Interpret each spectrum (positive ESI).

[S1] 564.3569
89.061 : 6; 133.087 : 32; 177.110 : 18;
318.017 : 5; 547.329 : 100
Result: Tentatively dodecaethylene glycol, OCCOCCOCCOCCOCCOCCOCCOCCOCCOCCOCCOCCO (C24H50O13, [M+NH4]+). Confidence 0.64. Eluted at 2.6 min.
Fragment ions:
89.061 C4H9O2+
133.087 C6H13O3+
547.329 C24H51O13+ (NH3 lost)
Candidates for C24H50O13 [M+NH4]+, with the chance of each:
dodecaethylene glycol, OCCOCCOCCOCCOCCOCCOCCOCCOCCOCCOCCOCCO: 0.64
other: 0.36

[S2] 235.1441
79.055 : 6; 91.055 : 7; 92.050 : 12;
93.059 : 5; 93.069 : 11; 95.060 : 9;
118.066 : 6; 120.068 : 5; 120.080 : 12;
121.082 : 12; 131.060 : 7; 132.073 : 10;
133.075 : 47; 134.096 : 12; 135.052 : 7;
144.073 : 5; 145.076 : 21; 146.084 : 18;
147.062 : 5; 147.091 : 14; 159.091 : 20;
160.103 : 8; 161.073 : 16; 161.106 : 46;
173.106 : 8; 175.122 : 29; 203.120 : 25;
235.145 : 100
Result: Ion formula C13H19N2O2+; adduct and structure open. Confidence 0.97. Eluted at 3.2 min.
Fragment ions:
79.055 C6H7+
91.055 C7H7+
92.050 C6H6N+
93.069 C7H9+
95.060 C5H7N2+
118.066 C8H8N+
120.080 C8H10N+
131.060 C8H7N2+
134.096 C9H12N+
145.076 C9H9N2+ (C4H10O2 lost)
147.091 C9H11N2+ (C4H8O2 lost)
159.091 C10H11N2+ (C3H8O2 lost)
161.106 C10H13N2+ (C3H6O2 lost)
175.122 C11H15N2+ (C2H4O2 lost)
203.120 C12H15N2O+ (CH4O lost)
235.145 C13H19N2O2+ precursor

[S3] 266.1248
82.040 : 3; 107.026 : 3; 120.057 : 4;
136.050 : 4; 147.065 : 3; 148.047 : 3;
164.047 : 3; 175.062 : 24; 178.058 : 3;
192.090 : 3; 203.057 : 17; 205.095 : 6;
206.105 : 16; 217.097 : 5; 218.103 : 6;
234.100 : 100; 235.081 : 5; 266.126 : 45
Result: C11H16N5O3+; most likely C11H15N5O3 as [M+H]+. No structure assigned. Confidence 0.83. Eluted at 2.2 min.
Fragment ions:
136.050 C6H6N3O+
175.062 C8H7N4O+ (C3H9NO2 lost)
203.057 C9H7N4O2+ (C2H9NO lost)
206.105 C9H12N5O+ (C2H4O2 lost)
218.103 C10H12N5O+ (CH4O2 lost)
234.100 C10H12N5O2+ (CH4O lost)
235.081 C10H11N4O3+ (CH5N lost)
266.126 C11H16N5O3+ precursor

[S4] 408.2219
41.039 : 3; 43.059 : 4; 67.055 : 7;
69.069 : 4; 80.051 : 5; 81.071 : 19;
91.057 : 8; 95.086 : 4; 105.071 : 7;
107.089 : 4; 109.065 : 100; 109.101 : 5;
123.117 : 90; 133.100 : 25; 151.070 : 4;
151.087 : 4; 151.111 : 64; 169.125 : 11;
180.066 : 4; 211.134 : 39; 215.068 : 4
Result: C18H34NO9+; most likely C18H30O9 as [M+NH4]+. No structure assigned. Confidence 0.80. Eluted at 2.6 min.
Fragment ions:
67.055 C5H7+
69.069 C5H9+
81.071 C6H9+
105.071 C8H9+
109.065 C7H9O+
109.101 C8H13+
123.117 C9H15+
133.100 C10H13+
151.111 C10H15O+
211.134 C12H19O3+

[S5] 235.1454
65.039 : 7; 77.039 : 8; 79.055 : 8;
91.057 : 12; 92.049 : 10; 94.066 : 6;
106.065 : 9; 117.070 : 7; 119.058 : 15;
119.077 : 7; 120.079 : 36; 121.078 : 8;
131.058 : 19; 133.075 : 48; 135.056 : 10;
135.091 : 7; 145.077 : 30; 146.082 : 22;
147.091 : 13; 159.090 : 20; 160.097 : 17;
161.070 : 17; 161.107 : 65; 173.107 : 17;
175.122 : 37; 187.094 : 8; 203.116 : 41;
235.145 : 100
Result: Tentatively Fungerin, COC(=O)C=Cc1ncn(C)c1CC=C(C)C (C13H18N2O2, [M+H]+). Confidence 0.53. Eluted at 3.2 min.
Fragment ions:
65.039 C5H5+
77.039 C6H5+
79.055 C6H7+
92.049 C6H6N+
94.066 C6H8N+
106.065 C7H8N+
117.070 C9H9+
121.078 C7H9N2+
133.075 C8H9N2+
135.056 C7H7N2O+
135.091 C8H11N2+
145.077 C9H9N2+ (C4H10O2 lost)
147.091 C9H11N2+ (C4H8O2 lost)
161.070 C9H9N2O+ (C4H10O lost)
161.107 C10H13N2+ (C3H6O2 lost)
173.107 C11H13N2+ (C2H6O2 lost)
175.122 C11H15N2+ (C2H4O2 lost)
235.145 C13H19N2O2+ precursor
Candidates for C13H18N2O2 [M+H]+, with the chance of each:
Fungerin, COC(=O)C=Cc1ncn(C)c1CC=C(C)C: 0.53
COC(=O)C1CC(C)=C(C)CC1c1cnc[nH]1: 0.03
other: 0.44

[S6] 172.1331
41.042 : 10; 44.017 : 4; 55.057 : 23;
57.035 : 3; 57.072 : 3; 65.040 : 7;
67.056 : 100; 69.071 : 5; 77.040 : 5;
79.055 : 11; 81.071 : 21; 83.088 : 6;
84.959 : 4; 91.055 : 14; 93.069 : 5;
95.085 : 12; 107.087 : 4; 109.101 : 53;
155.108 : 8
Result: Ion formula C9H18NO2+; adduct and structure open. Much of the strong signal is not assigned to this ion. Eluted at 2.8 min.

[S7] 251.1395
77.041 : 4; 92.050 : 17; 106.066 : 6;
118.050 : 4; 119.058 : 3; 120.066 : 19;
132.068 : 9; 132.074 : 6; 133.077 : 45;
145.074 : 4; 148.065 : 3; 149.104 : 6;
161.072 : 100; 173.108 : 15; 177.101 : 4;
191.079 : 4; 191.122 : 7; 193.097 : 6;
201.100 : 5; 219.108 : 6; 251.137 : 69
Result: Tentative composition C13H19N2O3+. Confidence 0.65. Eluted at 2.3 min.
Fragment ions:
92.050 C6H6N+
106.066 C7H8N+
118.050 C4H8NO3+
120.066 C4H10NO3+
133.077 C8H9N2+
161.072 C9H9N2O+ (C4H10O2 lost)
173.108 C11H13N2+ (C2H6O3 lost)
193.097 C10H13N2O2+ (C3H6O lost)
251.137 C13H19N2O3+ precursor

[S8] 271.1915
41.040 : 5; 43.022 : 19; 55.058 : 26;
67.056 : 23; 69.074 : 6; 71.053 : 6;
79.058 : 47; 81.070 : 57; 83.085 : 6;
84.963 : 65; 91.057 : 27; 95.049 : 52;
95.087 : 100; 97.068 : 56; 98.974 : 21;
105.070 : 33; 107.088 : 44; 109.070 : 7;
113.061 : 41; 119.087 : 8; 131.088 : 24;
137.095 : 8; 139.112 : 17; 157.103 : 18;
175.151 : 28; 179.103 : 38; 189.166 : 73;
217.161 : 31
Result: C15H27O4+; most likely C15H26O4 as [M+H]+. No structure assigned. Eluted at 3.2 min.

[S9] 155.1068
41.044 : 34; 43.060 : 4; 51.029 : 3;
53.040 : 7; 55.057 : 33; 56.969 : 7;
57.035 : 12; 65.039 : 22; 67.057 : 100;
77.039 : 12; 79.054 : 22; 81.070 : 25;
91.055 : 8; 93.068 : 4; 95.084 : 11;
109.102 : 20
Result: C9H15O2+; most likely C9H14O2 as [M+H]+. No structure assigned. Much of the strong signal is not assigned to this ion. Eluted at 2.8 min.

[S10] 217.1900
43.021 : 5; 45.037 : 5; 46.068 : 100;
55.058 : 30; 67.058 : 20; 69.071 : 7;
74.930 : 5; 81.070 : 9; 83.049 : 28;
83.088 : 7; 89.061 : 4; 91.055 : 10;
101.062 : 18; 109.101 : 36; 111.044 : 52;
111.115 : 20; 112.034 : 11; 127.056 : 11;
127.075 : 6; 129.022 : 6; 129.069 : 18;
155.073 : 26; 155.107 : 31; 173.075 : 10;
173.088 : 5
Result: Unknown. Eluted at 2.8 min.

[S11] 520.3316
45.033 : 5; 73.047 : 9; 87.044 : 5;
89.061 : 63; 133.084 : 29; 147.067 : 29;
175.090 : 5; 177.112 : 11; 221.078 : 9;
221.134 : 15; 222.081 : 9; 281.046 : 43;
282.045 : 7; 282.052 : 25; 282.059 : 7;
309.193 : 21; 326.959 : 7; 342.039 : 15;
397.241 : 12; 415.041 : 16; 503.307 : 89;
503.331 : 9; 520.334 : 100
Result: Tentative composition C22H50NO12+. Confidence 0.80. Eluted at 2.4 min.
Fragment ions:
45.033 C2H5O+
87.044 C4H7O2+
89.061 C4H9O2+
177.112 C8H17O4+
221.134 C17H17+
503.307 C22H47O12+ (NH3 lost)
520.334 C22H50NO12+ precursor

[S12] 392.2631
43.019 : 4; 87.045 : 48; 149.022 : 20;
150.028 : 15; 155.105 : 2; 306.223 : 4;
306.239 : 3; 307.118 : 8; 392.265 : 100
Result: Low-mass fragments fit 87.045 C4H7O2+, 43.019 C2H3O+. Eluted at 2.9 min.

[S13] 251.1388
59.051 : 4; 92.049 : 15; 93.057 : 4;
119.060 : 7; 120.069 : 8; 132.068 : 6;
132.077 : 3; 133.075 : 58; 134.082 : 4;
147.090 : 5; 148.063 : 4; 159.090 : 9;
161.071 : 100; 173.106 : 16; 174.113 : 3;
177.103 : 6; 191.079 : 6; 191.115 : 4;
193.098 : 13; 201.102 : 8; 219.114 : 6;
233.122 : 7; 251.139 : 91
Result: Tentative composition C13H19N2O3+. Confidence 0.65. Eluted at 2.3 min.
Fragment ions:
92.049 C6H6N+
119.060 C7H7N2+
161.071 C9H9N2O+ (C4H10O2 lost)
173.106 C11H13N2+ (C2H6O3 lost)
177.103 C10H13N2O+ (C3H6O2 lost)
193.098 C10H13N2O2+ (C3H6O lost)
201.102 C12H13N2O+ (CH6O2 lost)
219.114 C12H15N2O2+ (CH4O lost)
251.139 C13H19N2O3+ precursor

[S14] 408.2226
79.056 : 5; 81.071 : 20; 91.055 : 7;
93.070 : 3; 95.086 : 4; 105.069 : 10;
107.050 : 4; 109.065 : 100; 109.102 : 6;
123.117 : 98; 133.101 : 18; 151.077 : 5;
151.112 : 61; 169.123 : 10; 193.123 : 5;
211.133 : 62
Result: C18H34NO9+; most likely C18H30O9 as [M+NH4]+. No structure assigned. Confidence 0.80. Eluted at 2.9 min.
Fragment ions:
79.056 C6H7+
81.071 C6H9+
91.055 C7H7+
105.069 C8H9+
109.065 C7H9O+
109.102 C8H13+
123.117 C9H15+
133.101 C10H13+
151.112 C10H15O+
169.123 C10H17O2+
193.123 C12H17O2+
211.133 C12H19O3+

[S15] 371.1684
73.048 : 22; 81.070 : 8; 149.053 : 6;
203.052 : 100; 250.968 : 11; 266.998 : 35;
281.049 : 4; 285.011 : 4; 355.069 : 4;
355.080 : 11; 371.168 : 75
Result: C16H28NaO8+; most likely C16H28O8 as [M+Na]+. No structure assigned. Another ion of the same compound would help confirm this. Confidence 0.88. Eluted at 2.2 min.
Fragment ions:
81.070 C6H9+
203.052 C6H12NaO6+
371.168 C16H28NaO8+ precursor

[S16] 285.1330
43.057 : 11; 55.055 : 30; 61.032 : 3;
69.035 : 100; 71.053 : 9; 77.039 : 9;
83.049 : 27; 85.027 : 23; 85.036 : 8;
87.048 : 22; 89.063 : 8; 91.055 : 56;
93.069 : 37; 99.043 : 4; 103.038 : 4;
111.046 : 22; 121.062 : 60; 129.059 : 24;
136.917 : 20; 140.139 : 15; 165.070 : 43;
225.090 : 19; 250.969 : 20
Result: C14H21O6+; most likely C14H20O6 as [M+H]+. No structure assigned. This scan alone may not settle the call. Confidence 0.93. Eluted at 2.9 min.
Fragment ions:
55.055 C4H7+
69.035 C4H5O+
77.039 C6H5+
83.049 C5H7O+
91.055 C7H7+
93.069 C7H9+
99.043 C5H7O2+
103.038 C4H7O3+
165.070 C13H9+
Candidates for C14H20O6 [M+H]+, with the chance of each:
Cc1ccc(C2OCC(O)C(C(O)C(O)CO)O2)cc1: 0.10
Cc1ccc(C2OC(CO)C(O)C(C(O)CO)O2)cc1: 0.08
OCC(O)C1OCc2ccccc2COC1C(O)CO: 0.05
other: 0.77

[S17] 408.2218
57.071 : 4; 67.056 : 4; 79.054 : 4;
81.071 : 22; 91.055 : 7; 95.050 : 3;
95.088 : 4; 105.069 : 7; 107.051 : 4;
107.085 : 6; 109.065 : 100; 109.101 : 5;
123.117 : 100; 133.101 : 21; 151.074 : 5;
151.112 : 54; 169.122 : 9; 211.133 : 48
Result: C18H34NO9+; most likely C18H30O9 as [M+NH4]+. No structure assigned. Confidence 0.80. Eluted at 2.7 min.
Fragment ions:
57.071 C4H9+
67.056 C5H7+
81.071 C6H9+
91.055 C7H7+
105.069 C8H9+
107.085 C8H11+
109.065 C7H9O+
109.101 C8H13+
123.117 C9H15+
133.101 C10H13+
151.074 C9H11O2+
151.112 C10H15O+
169.122 C10H17O2+
211.133 C12H19O3+

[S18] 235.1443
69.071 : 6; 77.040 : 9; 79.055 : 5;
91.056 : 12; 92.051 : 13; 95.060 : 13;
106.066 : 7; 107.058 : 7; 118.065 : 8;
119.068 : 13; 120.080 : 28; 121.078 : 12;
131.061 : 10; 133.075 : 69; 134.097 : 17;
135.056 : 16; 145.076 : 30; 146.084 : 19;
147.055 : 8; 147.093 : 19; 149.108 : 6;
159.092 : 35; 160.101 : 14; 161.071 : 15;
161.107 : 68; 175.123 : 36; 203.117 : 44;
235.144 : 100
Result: Tentatively Fungerin, COC(=O)C=Cc1ncn(C)c1CC=C(C)C (C13H18N2O2, [M+H]+). Confidence 0.54. Eluted at 3.2 min.
Fragment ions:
69.071 C5H9+
77.040 C6H5+
79.055 C6H7+
91.056 C7H7+
92.051 C6H6N+
95.060 C5H7N2+
106.066 C7H8N+
118.065 C8H8N+
120.080 C8H10N+
121.078 C7H9N2+
131.061 C8H7N2+
133.075 C8H9N2+
134.097 C9H12N+
135.056 C7H7N2O+
145.076 C9H9N2+ (C4H10O2 lost)
147.055 C8H7N2O+ (C5H12O lost)
147.093 C9H11N2+ (C4H8O2 lost)
149.108 C9H13N2+ (C4H6O2 lost)
159.092 C10H11N2+ (C3H8O2 lost)
161.071 C9H9N2O+ (C4H10O lost)
161.107 C10H13N2+ (C3H6O2 lost)
175.123 C11H15N2+ (C2H4O2 lost)
203.117 C12H15N2O+ (CH4O lost)
235.144 C13H19N2O2+ precursor
Candidates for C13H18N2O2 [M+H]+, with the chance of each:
Fungerin, COC(=O)C=Cc1ncn(C)c1CC=C(C)C: 0.54
COC(=O)C1CC(C)=C(C)CC1c1cnc[nH]1: 0.03
other: 0.43

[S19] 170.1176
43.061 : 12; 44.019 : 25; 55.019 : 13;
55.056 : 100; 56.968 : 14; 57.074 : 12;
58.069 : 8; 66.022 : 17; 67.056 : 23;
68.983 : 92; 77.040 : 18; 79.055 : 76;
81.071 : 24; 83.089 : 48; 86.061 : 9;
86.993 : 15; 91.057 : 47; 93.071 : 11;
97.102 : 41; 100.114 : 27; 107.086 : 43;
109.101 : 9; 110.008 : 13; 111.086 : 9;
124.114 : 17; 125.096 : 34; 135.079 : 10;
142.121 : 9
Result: C9H16NO2+; most likely C9H15NO2 as [M+H]+. No structure assigned. Much of the strong signal is not assigned to this ion. Eluted at 2.7 min.

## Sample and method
Source given for the study: unidentified soil organisms
Mass spectrometer: TripleTOF 5600
Method: positive mode, TripleTOF 5600
Material: soil
Dataset: Nitrogen deposition soil samples
